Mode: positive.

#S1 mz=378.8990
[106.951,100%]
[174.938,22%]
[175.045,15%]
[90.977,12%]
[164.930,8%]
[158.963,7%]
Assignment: Reads as inorganic or metal-containing ion. Eluted at 35 s.

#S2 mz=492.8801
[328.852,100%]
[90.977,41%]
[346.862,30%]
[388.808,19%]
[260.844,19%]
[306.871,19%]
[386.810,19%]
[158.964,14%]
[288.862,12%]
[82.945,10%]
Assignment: Reads as inorganic or metal-containing ion. Eluted at 35 s.

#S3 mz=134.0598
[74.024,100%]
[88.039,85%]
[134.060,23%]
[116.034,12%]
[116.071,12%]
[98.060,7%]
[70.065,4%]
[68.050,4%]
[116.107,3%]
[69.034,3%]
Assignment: Composition C8H8NO+; not identified further. Much of the strong signal is not assigned to this ion. Eluted at 37 s.

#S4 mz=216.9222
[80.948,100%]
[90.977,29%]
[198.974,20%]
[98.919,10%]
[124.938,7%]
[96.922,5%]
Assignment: Reads as inorganic or metal-containing ion. Eluted at 37 s.

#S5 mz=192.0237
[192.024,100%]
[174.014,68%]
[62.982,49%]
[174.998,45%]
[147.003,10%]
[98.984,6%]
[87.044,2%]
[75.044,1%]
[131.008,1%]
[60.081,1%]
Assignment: Losses from the precursor: NH3 to 174.998, H2O to 174.014, CH3NO to 147.003, C5H7NO3 to 62.982. Formula: undetermined. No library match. Eluted at 38 s.

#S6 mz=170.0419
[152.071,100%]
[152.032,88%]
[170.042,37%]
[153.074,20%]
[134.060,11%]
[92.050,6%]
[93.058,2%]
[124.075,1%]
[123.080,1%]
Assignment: Composition C5H9NNaO4+; not identified further. Eluted at 38 s.

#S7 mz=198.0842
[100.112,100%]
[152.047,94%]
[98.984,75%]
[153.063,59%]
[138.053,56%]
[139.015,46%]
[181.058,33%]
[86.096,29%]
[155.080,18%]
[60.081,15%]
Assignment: Losses from the precursor: NH3 to 181.058, HNCO to 155.080, CH3NO to 153.063. Low-mass fragments fit 60.081 C3H10N+. Formula: undetermined. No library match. Eluted at 40 s.

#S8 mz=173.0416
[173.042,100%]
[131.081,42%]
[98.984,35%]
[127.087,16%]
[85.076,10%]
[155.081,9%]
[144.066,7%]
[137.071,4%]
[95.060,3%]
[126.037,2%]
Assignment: Formula: undetermined. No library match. Eluted at 40 s.

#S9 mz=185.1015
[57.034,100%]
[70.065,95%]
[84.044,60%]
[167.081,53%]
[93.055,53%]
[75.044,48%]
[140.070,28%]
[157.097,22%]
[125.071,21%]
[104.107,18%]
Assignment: The ion at 93.055 would be the monomer if this is a proton-bound dimer. Low-mass fragments fit 157.097 C7H13N2O2+, 140.070 C7H10NO2+, 125.071 C6H9N2O+, 93.055 C3H9O3+, 84.044 C4H6NO+, 70.065 C4H8N+, 57.034 C3H5O+. Often a marker: 84.044 (glutamate or glutamine fragment), 70.065 (proline immonium); isomers are possible. Formula: undetermined. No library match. Eluted at 41 s.

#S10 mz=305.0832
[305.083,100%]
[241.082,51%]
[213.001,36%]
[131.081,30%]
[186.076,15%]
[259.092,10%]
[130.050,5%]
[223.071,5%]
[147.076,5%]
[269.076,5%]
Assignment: Formula: undetermined. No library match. Eluted at 41 s.

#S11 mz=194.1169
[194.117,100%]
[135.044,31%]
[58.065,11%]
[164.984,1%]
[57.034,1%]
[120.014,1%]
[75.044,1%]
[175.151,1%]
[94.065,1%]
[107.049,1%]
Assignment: Tentatively (4-carboxyphenyl)methyl-trimethylazanium, C[N+](C)(C)Cc1ccc(C(=O)O)cc1 or a related isomer (C11H16NO2, [M]+). Eluted at 43 s.
Peak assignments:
- 58.065 C3H8N+
- 135.044 C8H7O2+ (C3H9N lost)
- 194.117 C11H16NO2+ (precursor)
Structure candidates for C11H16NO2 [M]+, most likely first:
- (4-carboxyphenyl)methyl-trimethylazanium, C[N+](C)(C)Cc1ccc(C(=O)O)cc1 0.49
- (3-carboxyphenyl)methyl-trimethylazanium, C[N+](C)(C)Cc1cccc(C(=O)O)c1 0.06
- not listed 0.45

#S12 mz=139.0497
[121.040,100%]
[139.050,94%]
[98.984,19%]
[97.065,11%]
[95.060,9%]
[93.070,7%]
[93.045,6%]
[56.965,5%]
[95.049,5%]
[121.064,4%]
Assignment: [M+H]+ of C6H6N2O2; best candidate, uncertain: Urocanic acid, O=C(O)C=Cc1cnc[nH]1. Eluted at 43 s.
Peak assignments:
- 93.045 C5H5N2+ (CH2O2 lost)
- 95.060 C5H7N2+ (CO2 lost)
- 121.040 C6H5N2O+ (H2O lost)
- 139.050 C6H7N2O2+ (precursor)
Structure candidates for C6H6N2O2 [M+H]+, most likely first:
- Urocanic acid, O=C(O)C=Cc1cnc[nH]1 0.63
- not listed 0.37

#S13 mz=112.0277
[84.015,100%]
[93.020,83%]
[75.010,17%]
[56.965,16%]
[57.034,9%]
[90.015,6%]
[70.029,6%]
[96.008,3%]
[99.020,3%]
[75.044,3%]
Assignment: Low-mass fragments fit 70.029 C3H4NO+. Formula: undetermined. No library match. Eluted at 43 s.

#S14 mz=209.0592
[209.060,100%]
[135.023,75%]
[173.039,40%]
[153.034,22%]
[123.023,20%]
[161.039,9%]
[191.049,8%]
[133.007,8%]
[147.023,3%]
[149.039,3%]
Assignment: Reads as calcium adduct ion (CaC8H13N2O2+). This scan alone may not settle the call. Eluted at 44 s.

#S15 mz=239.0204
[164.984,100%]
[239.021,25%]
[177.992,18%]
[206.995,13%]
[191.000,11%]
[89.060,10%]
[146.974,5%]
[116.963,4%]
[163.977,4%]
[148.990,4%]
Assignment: Reads as iron adduct ion (FeC6H15O6+). Eluted at 44 s.

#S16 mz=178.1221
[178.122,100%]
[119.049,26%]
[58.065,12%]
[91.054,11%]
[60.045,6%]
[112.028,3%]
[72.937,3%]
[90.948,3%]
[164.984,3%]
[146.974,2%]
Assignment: Ion C11H16NO+, likely [M+H]+ of C11H15NO; structure open. Eluted at 44 s.
Peak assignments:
- 58.065 C3H8N+
- 60.045 C2H6NO+
- 91.054 C7H7+ (C4H9NO lost)
- 119.049 C8H7O+ (C3H9N lost)
- 178.122 C11H16NO+ (precursor)

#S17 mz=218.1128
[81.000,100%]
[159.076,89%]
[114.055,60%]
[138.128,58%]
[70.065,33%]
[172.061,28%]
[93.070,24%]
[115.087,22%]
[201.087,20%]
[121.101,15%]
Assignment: Losses from the precursor: NH3 to 201.087. Low-mass fragments fit 172.061 C7H10NO4+, 159.076 C6H11N2O3+, 115.087 C5H11N2O+, 114.055 C5H8NO2+, 70.065 C4H8N+. Often a marker: 70.065 (proline immonium); isomers are possible. Formula: undetermined. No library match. Eluted at 45 s.

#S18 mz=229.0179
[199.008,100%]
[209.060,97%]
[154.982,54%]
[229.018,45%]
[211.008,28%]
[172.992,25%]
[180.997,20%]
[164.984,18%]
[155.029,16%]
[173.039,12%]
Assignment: Losses from the precursor: H2O to 211.008, CH2O to 199.008. Formula: undetermined. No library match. Eluted at 46 s.

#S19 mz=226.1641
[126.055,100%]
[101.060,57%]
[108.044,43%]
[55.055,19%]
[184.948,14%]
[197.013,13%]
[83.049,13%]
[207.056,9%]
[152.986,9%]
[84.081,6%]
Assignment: Low-mass fragments fit 84.081 C5H10N+, 55.055 C4H7+. Formula: undetermined. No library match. Eluted at 46 s.

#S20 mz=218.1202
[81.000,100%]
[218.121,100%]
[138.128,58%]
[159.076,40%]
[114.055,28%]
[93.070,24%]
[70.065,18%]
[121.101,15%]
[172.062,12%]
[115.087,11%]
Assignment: Ion C10H20NO2S+, likely [M+H]+ of C10H19NO2S; structure open. Likely class: Sulfonyls. Eluted at 46 s.
Peak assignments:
- 70.065 C4H8N+
- 81.000 CH5O2S+
- 93.070 C7H9+
- 114.055 C5H8NO2+
- 121.101 C9H13+ (CH7NO2S lost)
- 138.128 C9H16N+ (CH4O2S lost)
- 218.121 C10H20NO2S+ (precursor)
Structure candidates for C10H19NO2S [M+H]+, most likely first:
- 9-methylsulfonylnonanenitrile, CS(=O)(=O)CCCCCCCCC#N 0.46
- not listed 0.54

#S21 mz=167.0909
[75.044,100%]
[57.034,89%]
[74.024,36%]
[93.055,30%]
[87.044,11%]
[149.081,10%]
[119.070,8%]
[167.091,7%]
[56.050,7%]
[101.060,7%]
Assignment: [M+H]+ of C6H14O5, probably Diglycerol, OCC(O)COCC(O)CO. Likely class: Glycerolipids. Eluted at 47 s.
Peak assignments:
- 57.034 C3H5O+
- 75.044 C3H7O2+ (C3H8O3 lost)
- 87.044 C4H7O2+ (C2H8O3 lost)
- 93.055 C3H9O3+ (C3H6O2 lost)
- 101.060 C5H9O2+ (CH6O3 lost)
- 119.070 C5H11O3+ (CH4O2 lost)
- 149.081 C6H13O4+ (H2O lost)
- 167.091 C6H15O5+ (precursor)
Structure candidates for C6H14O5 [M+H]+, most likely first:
- Diglycerol, OCC(O)COCC(O)CO 0.75
- not listed 0.25

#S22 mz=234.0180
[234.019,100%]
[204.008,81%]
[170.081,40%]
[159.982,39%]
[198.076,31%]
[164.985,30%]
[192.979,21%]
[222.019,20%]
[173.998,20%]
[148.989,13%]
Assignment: Reads as iron adduct ion (FeC7H14O5+). Eluted at 47 s.

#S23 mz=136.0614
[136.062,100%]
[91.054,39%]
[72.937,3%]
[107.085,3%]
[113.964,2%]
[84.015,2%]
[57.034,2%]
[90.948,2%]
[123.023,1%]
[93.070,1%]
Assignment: Ion formula probably C5H6N5+. Eluted at 48 s.

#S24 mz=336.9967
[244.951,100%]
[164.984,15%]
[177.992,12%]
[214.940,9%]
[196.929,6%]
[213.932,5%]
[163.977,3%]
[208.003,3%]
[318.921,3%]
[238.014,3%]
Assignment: Reads as inorganic or metal-containing ion. Eluted at 49 s.

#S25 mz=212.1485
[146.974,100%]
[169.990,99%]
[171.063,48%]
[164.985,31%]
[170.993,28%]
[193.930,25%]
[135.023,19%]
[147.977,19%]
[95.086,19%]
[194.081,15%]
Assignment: Ion formula probably C8H22NO5+. Another ion of the same compound would help confirm this. Much of the strong signal is not assigned to this ion. Eluted at 49 s.

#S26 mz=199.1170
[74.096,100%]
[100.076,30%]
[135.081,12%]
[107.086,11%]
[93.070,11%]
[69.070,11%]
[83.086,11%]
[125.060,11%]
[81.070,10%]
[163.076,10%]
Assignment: Composition C7H19O6+; not identified further. Another ion of the same compound would help confirm this. Much of the strong signal is not assigned to this ion. Eluted at 49 s.

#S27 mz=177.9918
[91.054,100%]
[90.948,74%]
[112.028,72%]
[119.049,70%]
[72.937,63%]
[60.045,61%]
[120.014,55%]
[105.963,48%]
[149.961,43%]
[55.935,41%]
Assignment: Reads as inorganic or metal-containing ion. Eluted at 51 s.

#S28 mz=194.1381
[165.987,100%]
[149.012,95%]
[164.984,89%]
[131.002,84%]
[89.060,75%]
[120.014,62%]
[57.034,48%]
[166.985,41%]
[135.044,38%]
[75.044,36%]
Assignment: Ion formula probably C8H20NO4+. Much of the strong signal is not assigned to this ion. Eluted at 52 s.

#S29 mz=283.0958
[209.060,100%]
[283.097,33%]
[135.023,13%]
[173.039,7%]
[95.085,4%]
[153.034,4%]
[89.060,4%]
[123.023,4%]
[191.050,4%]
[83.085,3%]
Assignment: Ranked ion formulas (unconfirmed): C17H15O4+ 0.67. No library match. Eluted at 53 s.

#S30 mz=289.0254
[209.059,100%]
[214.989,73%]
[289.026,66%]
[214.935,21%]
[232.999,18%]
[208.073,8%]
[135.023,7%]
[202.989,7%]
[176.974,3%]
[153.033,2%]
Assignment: Losses from the precursor: HPO3 to 209.059. Ranked ion formulas (unconfirmed): C15H10ClO4+ 0.10. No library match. Eluted at 54 s.

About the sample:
Sample origin: Mandrillus sphinx
MS platform: Q Exactive
Method: LC-MS/MS, Q Exactive, DDA
Material: feces
Extract: 50% methanol
Project: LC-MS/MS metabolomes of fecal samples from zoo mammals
